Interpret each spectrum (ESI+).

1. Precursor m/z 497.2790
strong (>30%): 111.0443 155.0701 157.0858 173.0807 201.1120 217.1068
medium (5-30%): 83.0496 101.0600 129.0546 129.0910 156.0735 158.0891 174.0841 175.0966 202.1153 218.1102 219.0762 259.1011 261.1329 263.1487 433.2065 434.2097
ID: Small ions: 111.0443 C6H7O2+, 101.0600 C5H9O2+, 83.0496 C5H7O+. RT 257 s.

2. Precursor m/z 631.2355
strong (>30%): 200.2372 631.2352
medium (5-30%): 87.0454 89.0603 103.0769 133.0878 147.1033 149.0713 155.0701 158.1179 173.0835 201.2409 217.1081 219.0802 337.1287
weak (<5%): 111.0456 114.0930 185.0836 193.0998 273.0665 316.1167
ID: Ion formula probably C27H44KO14+. This ion alone may not settle the call. RT 264 s.

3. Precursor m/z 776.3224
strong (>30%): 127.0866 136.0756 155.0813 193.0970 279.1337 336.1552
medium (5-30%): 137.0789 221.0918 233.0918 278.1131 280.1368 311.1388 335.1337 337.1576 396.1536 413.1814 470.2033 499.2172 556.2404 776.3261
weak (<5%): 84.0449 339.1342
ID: Likely formula C38H45N7O11 ([M+H]+, ion C38H46N7O11+). Estimated probability 0.79. RT 150 s.
Peak formulas, by exact mass: 84.0449 C4H6NO+; 127.0866 C6H11N2O+; 136.0756 C8H10NO+; 193.0970 C10H13N2O2+; 221.0918 C11H13N2O3+; 233.0918 C12H13N2O3+; 279.1337 C14H19N2O4+; 311.1388 C18H19N2O3+; 335.1337 C14H23O9+; 336.1552 C16H22N3O5+; 339.1342 C19H19N2O4+; 776.3261 C38H46N7O11+ precursor
Possible structures for C38H45N7O11 [M+H]+ (probability): NCC(=O)NC(Cc1ccc(O)cc1)C(=O)NCC(=O)NC(Cc1ccc(O)cc1)C(=O)NCC(=O)N1CCCC1C(=O)NC(Cc1ccc(O)cc1)C(=O)O (in silico), p=8%; NC(Cc1ccc(O)cc1)C(=O)NCC(=O)NCC(=O)NC(Cc1ccc(O)cc1)C(=O)NCC(=O)N1CCCC1C(=O)NC(Cc1ccc(O)cc1)C(=O)O (in silico), p=6%; none of these, p=86%

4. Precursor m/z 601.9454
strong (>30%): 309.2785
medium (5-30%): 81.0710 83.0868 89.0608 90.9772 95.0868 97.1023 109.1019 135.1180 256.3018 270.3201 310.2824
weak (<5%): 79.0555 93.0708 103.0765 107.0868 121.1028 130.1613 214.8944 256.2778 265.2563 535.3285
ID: Small ions: 135.1180 C10H15+, 109.1019 C8H13+. RT 651 s.

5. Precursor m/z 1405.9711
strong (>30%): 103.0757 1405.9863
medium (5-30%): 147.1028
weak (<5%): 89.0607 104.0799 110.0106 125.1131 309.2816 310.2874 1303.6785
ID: Small ions: 103.0757 C5H11O2+, 89.0607 C4H9O2+. RT 610 s.

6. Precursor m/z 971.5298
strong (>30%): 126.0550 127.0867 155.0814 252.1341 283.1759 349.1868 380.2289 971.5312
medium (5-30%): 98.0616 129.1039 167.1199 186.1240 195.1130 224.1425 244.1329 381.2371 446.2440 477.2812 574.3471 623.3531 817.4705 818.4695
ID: Ion formula probably C45H71N12O12+. Estimated probability 0.70. RT 55 s.
Peak formulas, by exact mass: 126.0550 C6H8NO2+; 127.0867 C6H11N2O+; 186.1240 C8H16N3O2+; 195.1130 C10H15N2O2+; 244.1329 C15H18NO2+; 252.1341 C12H18N3O3+; 971.5312 C45H71N12O12+ precursor
Possible structures for C45H70N12O12 [M+H]+ (probability): NCCCCC(NC(=O)CNC(=O)C1CCCN1C(=O)C1CCCN1C(=O)C1CCCN1C(=O)C1CCCN1C(=O)C1CCCN1C(=O)CN)C(=O)N1CCCC1C(=O)NC(CCC(N)=O)C(=O)O (in silico), p=11%; none of these, p=89%

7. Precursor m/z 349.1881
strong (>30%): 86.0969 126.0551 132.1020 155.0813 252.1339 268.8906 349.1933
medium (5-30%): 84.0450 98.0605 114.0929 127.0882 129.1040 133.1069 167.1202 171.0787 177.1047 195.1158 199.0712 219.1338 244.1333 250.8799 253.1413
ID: Small ions: 98.0605 C5H8NO+, 86.0969 C5H12N+, 84.0450 C4H6NO+. Often a marker: 86.0969 (leucine or isoleucine immonium), 84.0450 (glutamate or glutamine fragment); isomers are possible. RT 57 s.

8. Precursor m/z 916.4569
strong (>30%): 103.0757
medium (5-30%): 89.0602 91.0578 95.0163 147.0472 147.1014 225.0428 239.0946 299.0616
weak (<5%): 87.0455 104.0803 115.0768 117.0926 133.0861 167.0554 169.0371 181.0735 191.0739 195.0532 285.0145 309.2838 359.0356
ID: Small ions: 103.0757 C5H11O2+, 89.0602 C4H9O2+. RT 610 s.

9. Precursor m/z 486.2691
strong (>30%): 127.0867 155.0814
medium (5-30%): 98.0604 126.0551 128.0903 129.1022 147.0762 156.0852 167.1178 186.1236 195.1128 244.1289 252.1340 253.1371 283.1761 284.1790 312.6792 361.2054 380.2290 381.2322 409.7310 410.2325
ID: Small ions: 147.0762 C5H11N2O3+, 98.0604 C5H8NO+. RT 63 s.

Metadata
Species: Homo sapiens
Instrument: Q Exactive
Study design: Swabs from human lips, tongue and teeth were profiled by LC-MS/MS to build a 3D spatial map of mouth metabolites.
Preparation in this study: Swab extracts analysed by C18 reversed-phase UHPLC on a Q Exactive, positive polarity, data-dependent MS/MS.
Material: mouth swab
Method: C18 RP-UHPLC, Q Exactive, positive mode
Project: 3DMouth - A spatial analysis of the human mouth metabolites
